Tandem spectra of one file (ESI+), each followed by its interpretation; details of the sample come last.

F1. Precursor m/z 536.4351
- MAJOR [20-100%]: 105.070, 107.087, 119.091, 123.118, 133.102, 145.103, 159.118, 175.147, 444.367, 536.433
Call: Low-mass fragments fit 123.118 C9H15+, 107.087 C8H11+, 105.070 C8H9+. tR 7.8 min. Energy setting: 20.

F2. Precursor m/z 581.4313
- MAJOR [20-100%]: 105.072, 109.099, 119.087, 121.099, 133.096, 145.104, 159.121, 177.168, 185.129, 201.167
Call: Ion formula probably C41H57O2+. This scan alone may not settle the call. Some main peaks are unassigned, so the spectrum may be mixed. tR 7.6 min. Energy setting: 20.

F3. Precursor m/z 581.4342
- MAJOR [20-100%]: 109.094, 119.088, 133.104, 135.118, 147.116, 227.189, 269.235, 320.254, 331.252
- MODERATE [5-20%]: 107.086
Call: Ion formula probably C41H57O2+. This scan alone may not settle the call. Some main peaks are unassigned, so the spectrum may be mixed. tR 7.6 min. Energy setting: 20.

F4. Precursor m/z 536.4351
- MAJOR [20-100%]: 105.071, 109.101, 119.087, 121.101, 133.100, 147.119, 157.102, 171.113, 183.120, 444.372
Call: Low-mass fragments fit 157.102 C12H13+. tR 7.5 min. Energy setting: 20.

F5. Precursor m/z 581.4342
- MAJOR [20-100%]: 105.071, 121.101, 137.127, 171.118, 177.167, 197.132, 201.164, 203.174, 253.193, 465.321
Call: Ion formula probably C41H57O2+. This scan alone may not settle the call. Some main peaks are unassigned, so the spectrum may be mixed. tR 7.6 min. Energy setting: 20.

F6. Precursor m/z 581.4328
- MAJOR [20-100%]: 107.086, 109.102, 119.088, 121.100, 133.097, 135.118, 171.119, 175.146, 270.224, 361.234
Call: Ion formula probably C41H57O2+. This scan alone may not settle the call. Some main peaks are unassigned, so the spectrum may be mixed. tR 7.6 min. Energy setting: 20.

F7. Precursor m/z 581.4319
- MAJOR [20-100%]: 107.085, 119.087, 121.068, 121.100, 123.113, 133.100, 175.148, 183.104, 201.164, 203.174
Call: Ion formula probably C41H57O2+. This scan alone may not settle the call. Some main peaks are unassigned, so the spectrum may be mixed. tR 7.6 min. Energy setting: 20.

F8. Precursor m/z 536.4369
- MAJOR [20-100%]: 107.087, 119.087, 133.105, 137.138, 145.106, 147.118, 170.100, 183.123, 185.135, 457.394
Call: Unknown. tR 7.4 min. Energy setting: 20.

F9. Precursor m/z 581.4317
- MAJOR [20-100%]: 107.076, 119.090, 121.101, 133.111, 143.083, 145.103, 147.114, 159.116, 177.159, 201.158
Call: Ion formula probably C41H57O2+. This scan alone may not settle the call. Some main peaks are unassigned, so the spectrum may be mixed. tR 7.7 min. Energy setting: 20.

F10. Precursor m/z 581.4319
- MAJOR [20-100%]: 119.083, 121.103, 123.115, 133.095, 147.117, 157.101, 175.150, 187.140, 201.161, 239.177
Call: Ion formula probably C41H57O2+. This scan alone may not settle the call. Some main peaks are unassigned, so the spectrum may be mixed. tR 7.6 min. Energy setting: 20.

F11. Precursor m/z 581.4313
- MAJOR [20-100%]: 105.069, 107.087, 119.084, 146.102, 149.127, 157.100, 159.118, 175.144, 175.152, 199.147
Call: Ion formula probably C41H57O2+. This scan alone may not settle the call. Some main peaks are unassigned, so the spectrum may be mixed. tR 7.6 min. Energy setting: 20.

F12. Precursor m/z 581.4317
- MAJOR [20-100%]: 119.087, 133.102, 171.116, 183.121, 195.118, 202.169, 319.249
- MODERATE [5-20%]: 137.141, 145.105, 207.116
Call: Ion formula probably C41H57O2+. This scan alone may not settle the call. tR 7.6 min. Energy setting: 20.
Assigned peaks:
119.087: C9H11+
133.102: C10H13+
171.116: C13H15+
195.118: C15H15+
207.116: C16H15+

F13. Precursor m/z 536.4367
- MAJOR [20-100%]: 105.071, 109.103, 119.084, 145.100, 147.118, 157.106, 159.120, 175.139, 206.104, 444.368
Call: Low-mass fragments fit 109.103 C8H13+. tR 7.8 min. Energy setting: 20.

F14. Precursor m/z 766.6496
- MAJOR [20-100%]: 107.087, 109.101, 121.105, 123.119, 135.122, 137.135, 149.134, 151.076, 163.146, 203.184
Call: Low-mass fragments fit 149.134 C11H17+, 107.087 C8H11+. tR 7.8 min. Energy setting: 20.

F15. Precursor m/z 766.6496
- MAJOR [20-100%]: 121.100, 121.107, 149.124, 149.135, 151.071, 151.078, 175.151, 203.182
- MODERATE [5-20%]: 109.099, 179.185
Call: Ion formula probably C53H84NO2+. This ion alone may not settle the call. Some main peaks are unassigned, so the spectrum may be mixed. tR 7.8 min. Energy setting: 20.

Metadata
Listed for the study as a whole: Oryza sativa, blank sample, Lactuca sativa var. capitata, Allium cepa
Acquired on: Waters Xevo G2 Q-Tof
This injection: tissue: leaf, stem; organism: Arctium lappa; growth med: soil (promix and vermiculite); cultivar: Yanagawarisou
Project: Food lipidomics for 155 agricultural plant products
